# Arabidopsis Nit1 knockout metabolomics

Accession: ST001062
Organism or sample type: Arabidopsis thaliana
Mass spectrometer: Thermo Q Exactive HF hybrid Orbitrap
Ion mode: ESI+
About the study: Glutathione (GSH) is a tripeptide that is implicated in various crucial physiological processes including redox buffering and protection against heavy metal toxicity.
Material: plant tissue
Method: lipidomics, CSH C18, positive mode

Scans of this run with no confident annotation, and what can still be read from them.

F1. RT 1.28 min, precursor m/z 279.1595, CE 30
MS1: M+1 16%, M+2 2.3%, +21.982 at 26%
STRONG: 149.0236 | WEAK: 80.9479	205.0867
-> [M+H]+ of C16H22O4; a weak lead is Dibutyl phthalate, CCCCOC(=O)c1ccccc1C(=O)OCCCC or something close to it.
Ranked candidates for C16H22O4 [M+H]+: 0.41 Dibutyl phthalate, CCCCOC(=O)c1ccccc1C(=O)OCCCC | 0.04 Diisobutyl phthalate, CC(C)COC(=O)c1ccccc1C(=O)OCC(C)C | 0.03 Octyl hydrogen phthalate, CCCCCCCCOC(=O)c1ccccc1C(=O)O | 0.52 other
Peak formulas, by exact mass: 149.0236 C8H5O3+

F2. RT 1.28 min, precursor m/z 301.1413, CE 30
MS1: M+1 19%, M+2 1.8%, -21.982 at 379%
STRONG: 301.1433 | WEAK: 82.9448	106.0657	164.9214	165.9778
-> Composition C16H22NaO4+; not identified further. Another ion of the same compound would help confirm this.

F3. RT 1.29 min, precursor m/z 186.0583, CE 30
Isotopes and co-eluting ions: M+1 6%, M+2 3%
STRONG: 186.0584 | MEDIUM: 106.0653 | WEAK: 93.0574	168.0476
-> Tentative composition C8H12NO2S+. The call may need more than this one scan.
Peak formulas, by exact mass: 93.0574 C6H7N+• | 106.0653 C7H8N+ | 168.0476 C8H10NOS+ | 186.0584 C8H12NO2S+ precursor

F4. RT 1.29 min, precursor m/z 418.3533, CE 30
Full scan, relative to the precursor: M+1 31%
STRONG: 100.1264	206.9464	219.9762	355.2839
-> Tentative composition C23H48NO5+. This scan alone may not settle the call. Some main peaks are unassigned, so the spectrum may be mixed.

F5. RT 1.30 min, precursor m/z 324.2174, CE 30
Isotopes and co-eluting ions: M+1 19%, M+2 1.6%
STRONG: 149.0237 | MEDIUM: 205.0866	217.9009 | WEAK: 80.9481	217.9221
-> Likely formula C18H26O4 ([M+NH4]+, ion C18H30NO4+).
Ranked candidates for C18H26O4 [M+NH4]+: 0.12 1-O-butyl 2-O-hexyl benzene-1,2-dicarboxylate, CCCCCCOC(=O)c1ccccc1C(=O)OCCCC | 0.88 other
Peak formulas, by exact mass: 149.0237 C8H5O3+

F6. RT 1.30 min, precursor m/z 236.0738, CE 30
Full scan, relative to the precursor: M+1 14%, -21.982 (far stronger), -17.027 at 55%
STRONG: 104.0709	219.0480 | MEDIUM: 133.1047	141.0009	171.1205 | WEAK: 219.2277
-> Mass differences fit NH3 to 219.0480. Small ions: 104.0709 C4H10NO2+. Ranked ion formulas (unconfirmed): C6H15NNaO7+, score 0.17.

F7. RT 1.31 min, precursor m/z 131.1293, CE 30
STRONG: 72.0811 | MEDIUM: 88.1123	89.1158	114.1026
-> Likely Agmatine, N=C(N)NCCCCN (C5H14N4, [M+H]+).
Ranked candidates for C5H14N4 [M+H]+: 0.89 Agmatine, N=C(N)NCCCCN | 0.11 other
Peak formulas, by exact mass: 72.0811 C4H10N+ (piece *CCCCN) | 114.1026 C5H12N3+

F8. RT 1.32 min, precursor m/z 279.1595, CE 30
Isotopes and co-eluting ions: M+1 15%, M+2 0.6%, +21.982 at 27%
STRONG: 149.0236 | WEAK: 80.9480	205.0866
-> [M+H]+ of C16H22O4; a weak lead is Dibutyl phthalate, CCCCOC(=O)c1ccccc1C(=O)OCCCC or something close to it.
Ranked candidates for C16H22O4 [M+H]+: 0.41 Dibutyl phthalate, CCCCOC(=O)c1ccccc1C(=O)OCCCC | 0.04 Diisobutyl phthalate, CC(C)COC(=O)c1ccccc1C(=O)OCC(C)C | 0.04 Octyl hydrogen phthalate, CCCCCCCCOC(=O)c1ccccc1C(=O)O | 0.51 other
Peak formulas, by exact mass: 149.0236 C8H5O3+

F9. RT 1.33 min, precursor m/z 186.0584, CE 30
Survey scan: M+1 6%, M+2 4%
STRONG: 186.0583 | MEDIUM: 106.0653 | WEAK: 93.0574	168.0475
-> Tentative composition C8H12NO2S+. The call may need more than this one scan.
Peak formulas, by exact mass: 93.0574 C6H7N+• | 106.0653 C7H8N+ | 168.0475 C8H10NOS+ | 186.0583 C8H12NO2S+ precursor

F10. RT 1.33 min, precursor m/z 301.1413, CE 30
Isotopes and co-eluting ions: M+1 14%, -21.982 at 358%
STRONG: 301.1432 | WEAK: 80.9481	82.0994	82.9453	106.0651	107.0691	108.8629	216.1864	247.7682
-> Composition C16H22NaO4+; not identified further. Another ion of the same compound would help confirm this.

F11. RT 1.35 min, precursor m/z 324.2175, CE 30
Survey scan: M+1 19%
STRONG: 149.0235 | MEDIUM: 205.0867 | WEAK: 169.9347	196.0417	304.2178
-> Likely formula C18H26O4 ([M+NH4]+, ion C18H30NO4+).
Ranked candidates for C18H26O4 [M+NH4]+: 0.13 1-O-butyl 2-O-hexyl benzene-1,2-dicarboxylate, CCCCCCOC(=O)c1ccccc1C(=O)OCCCC | 0.87 other
Peak formulas, by exact mass: 149.0235 C8H5O3+

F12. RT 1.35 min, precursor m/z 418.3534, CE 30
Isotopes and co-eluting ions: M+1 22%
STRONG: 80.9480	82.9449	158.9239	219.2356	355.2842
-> Tentative composition C23H48NO5+. This scan alone may not settle the call. Some main peaks are unassigned, so the spectrum may be mixed.

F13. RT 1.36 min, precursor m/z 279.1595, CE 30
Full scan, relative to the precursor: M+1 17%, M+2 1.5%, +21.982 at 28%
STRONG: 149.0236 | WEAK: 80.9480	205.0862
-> Likely formula C16H22O4 ([M+H]+, ion C16H23O4+).
Ranked candidates for C16H22O4 [M+H]+: 0.41 Dibutyl phthalate, CCCCOC(=O)c1ccccc1C(=O)OCCCC | 0.59 other
Peak formulas, by exact mass: 149.0236 C8H5O3+

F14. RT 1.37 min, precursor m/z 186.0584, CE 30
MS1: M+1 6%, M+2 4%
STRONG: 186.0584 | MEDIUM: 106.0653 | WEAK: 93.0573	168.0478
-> Tentative composition C8H12NO2S+. The call may need more than this one scan.
Peak formulas, by exact mass: 93.0573 C6H7N+• | 106.0653 C7H8N+ | 168.0478 C8H10NOS+ | 186.0584 C8H12NO2S+ precursor

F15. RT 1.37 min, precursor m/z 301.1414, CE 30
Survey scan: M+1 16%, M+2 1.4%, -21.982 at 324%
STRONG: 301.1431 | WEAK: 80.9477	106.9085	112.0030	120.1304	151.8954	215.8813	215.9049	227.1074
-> Composition C16H22NaO4+; not identified further. Another ion of the same compound would help confirm this.

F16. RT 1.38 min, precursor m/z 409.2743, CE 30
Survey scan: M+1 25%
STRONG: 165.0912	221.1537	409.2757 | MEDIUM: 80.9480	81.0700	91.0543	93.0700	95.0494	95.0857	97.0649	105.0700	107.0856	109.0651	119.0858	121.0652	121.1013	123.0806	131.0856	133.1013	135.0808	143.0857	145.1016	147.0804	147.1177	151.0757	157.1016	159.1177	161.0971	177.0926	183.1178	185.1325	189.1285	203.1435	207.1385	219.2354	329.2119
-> Likely formula C27H36O3 ([M+H]+, ion C27H37O3+).
Ranked candidates for C27H36O3 [M+H]+: 0.23 Apo-10'-violaxanthal, CC(C=CC=O)=CC=CC=C(C)C=CC=C(C)C=CC12OC1(C)CC(O)CC2(C)C | 0.05 CC(C=CC=O)=CC=CC=C(C)C=CC=C(C)C1C=C2C(C)(C)CC(O)CC2(C)O1 (in silico) | 0.03 CC(=O)CCCC(C)(C)C(=O)C=CC(C)=CC=CC(C)=CC=CC=C(C)C=CC=O | 0.69 other
Peak formulas, by exact mass: 81.0700 C6H9+ | 91.0543 C7H7+ | 93.0700 C7H9+ | 95.0494 C6H7O+ | 95.0857 C7H11+ | 97.0649 C6H9O+ | 105.0700 C8H9+ | 107.0856 C8H11+ | 109.0651 C7H9O+ | 119.0858 C9H11+ | 121.0652 C8H9O+ | 123.0806 C8H11O+ | 131.0856 C10H11+ | 133.1013 C10H13+ | 135.0808 C9H11O+ | 143.0857 C11H11+ | 145.1016 C11H13+ | 147.0804 C10H11O+ | 147.1177 C11H15+ | 151.0757 C9H11O2+ | 157.1016 C12H13+ | 159.1177 C12H15+ | 161.0971 C11H13O+ | 165.0912 C10H13O2+ | 183.1178 C14H15+ | 185.1325 C14H17+ | 189.1285 C13H17O+ | 203.1435 C14H19O+ | 207.1385 C13H19O2+ | 221.1537 C14H21O2+ | 329.2119 C21H29O3+ | 409.2757 C27H37O3+ precursor
